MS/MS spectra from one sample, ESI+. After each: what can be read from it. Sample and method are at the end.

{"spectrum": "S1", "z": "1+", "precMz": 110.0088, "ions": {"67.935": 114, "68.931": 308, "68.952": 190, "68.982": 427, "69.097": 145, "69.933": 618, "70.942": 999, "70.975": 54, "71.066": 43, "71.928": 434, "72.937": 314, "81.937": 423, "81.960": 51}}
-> Reads as inorganic or metal-containing ion. Retention time: 1404 s.

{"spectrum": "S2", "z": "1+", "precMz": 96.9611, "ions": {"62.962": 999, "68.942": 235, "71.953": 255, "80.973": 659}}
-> Reads as inorganic or metal-containing ion. Retention time: 1407 s.

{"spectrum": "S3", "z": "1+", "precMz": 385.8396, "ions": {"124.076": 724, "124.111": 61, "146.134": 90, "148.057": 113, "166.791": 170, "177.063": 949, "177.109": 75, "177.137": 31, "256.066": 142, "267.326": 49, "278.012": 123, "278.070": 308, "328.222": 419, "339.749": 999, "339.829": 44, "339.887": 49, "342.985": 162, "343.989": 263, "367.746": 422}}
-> Low-mass fragments fit 124.111 C8H14N+, 124.076 C7H10NO+. Formula: undetermined. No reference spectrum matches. Retention time: 1407 s.

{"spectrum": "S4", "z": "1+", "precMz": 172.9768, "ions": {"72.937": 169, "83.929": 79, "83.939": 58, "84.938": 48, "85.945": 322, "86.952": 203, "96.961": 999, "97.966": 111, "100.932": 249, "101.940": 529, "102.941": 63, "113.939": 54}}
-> Reads as inorganic or metal-containing ion. Retention time: 1409 s.

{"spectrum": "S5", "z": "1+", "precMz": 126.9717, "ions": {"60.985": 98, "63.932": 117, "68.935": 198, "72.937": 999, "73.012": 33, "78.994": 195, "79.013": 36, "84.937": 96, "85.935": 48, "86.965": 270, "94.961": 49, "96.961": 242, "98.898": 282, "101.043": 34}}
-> Reads as inorganic or metal-containing ion. Retention time: 1409 s.

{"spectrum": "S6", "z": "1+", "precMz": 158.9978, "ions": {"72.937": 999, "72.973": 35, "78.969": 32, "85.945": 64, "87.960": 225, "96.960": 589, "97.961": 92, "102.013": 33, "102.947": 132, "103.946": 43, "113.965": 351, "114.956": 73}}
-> Reads as inorganic or metal-containing ion. Retention time: 1410 s.

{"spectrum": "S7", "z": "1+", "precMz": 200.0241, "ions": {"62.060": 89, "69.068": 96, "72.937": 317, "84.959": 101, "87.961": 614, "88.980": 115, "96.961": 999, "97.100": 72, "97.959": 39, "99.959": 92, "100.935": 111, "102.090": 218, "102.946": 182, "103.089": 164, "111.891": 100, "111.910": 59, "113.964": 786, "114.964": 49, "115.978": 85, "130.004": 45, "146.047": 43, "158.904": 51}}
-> Reads as inorganic or metal-containing ion. Retention time: 1412 s.

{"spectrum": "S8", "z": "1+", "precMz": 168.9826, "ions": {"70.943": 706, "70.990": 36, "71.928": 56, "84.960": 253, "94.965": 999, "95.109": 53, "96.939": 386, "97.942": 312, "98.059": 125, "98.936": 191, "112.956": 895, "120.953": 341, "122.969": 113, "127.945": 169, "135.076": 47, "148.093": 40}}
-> Reads as inorganic or metal-containing ion. Retention time: 1413 s.

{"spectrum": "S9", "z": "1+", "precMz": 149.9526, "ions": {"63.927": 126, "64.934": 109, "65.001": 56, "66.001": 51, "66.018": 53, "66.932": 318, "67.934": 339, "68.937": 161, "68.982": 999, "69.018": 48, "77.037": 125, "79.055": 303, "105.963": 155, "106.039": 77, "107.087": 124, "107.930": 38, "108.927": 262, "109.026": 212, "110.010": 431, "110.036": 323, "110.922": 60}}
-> Neutral losses: CO2 to 105.963. Formula: undetermined. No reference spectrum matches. Retention time: 1415 s.

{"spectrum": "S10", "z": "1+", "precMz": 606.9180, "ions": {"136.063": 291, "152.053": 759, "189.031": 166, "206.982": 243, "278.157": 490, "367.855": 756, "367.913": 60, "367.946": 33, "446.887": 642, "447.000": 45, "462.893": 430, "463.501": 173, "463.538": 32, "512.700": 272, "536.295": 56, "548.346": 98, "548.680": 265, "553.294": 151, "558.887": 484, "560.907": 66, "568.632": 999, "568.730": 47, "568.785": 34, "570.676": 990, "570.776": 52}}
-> Reads as inorganic or metal-containing ion. Retention time: 1416 s.

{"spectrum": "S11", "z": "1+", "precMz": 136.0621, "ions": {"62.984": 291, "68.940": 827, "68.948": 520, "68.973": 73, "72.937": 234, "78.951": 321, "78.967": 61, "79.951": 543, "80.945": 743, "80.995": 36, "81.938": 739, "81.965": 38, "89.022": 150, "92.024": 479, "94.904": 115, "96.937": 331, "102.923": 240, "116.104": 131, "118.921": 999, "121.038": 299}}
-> Ion formula probably C5H6N5+. A better scan would help confirm this. Much of the strong signal is not assigned to this ion. Retention time: 1418 s.

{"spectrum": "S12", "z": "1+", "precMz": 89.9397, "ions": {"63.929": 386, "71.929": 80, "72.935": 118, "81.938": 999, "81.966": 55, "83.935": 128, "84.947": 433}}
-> Reads as inorganic or metal-containing ion. Retention time: 1418 s.

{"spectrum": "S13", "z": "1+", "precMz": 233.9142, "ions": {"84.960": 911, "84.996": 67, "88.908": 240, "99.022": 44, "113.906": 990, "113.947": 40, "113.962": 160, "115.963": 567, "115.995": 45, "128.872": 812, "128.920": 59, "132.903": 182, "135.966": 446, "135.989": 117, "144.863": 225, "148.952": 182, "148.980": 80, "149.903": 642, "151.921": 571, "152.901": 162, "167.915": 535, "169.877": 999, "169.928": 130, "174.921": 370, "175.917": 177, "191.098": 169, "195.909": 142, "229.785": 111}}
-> Reads as inorganic or metal-containing ion. Retention time: 1418 s.

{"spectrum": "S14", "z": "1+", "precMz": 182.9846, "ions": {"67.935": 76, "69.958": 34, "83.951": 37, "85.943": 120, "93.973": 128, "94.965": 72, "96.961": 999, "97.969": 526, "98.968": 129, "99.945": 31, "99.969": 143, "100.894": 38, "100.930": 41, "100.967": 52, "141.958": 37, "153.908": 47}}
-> Reads as inorganic or metal-containing ion. Retention time: 1420 s.

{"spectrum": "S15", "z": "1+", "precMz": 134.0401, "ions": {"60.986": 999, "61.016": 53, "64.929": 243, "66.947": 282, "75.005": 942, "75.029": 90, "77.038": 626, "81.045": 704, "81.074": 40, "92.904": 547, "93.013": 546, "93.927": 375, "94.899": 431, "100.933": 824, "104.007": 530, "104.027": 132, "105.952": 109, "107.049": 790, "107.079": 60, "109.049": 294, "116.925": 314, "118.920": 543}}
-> Formula: undetermined. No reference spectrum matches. Retention time: 1421 s.

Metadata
Sample origin: Homo sapiens
Acquired on: 6540 Q-TOF LC/MS
Time: 16 h
Material: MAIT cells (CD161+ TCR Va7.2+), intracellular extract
Treatment: unstimulated control
Project: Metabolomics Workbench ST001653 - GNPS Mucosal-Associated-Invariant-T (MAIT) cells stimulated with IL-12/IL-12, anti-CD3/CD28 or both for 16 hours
